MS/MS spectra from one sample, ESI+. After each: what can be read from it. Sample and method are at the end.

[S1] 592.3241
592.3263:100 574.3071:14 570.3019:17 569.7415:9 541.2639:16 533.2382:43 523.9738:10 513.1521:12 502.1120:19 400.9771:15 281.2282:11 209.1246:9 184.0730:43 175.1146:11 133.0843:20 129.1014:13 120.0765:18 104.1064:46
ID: Ion formula probably C28H51NO10P+.

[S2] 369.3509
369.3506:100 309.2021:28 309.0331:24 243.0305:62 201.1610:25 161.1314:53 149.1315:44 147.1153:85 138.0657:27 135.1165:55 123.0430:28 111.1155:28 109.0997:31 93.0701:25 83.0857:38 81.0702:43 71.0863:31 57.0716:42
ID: Low-mass fragments fit 135.1165 C10H15+, 111.1155 C8H15+, 93.0701 C7H9+, 83.0857 C6H11+, 81.0702 C6H9+, 71.0863 C5H11+. No confident formula. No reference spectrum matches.

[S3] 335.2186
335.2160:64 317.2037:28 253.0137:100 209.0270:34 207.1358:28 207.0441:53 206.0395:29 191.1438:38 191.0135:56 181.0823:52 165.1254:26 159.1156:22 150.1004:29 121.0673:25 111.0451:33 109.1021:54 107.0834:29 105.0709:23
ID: Ion formula probably C18H32NaO4+. This spectrum alone may not be enough to confirm it.

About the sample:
Organism: Homo sapiens
Mass spectrometer: 6545 Q-TOF LC/MS
Study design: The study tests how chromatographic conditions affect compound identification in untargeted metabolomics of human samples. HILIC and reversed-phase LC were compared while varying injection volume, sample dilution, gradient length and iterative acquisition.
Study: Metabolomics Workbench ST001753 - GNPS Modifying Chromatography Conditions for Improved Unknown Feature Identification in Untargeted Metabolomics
Keywords: GNPS
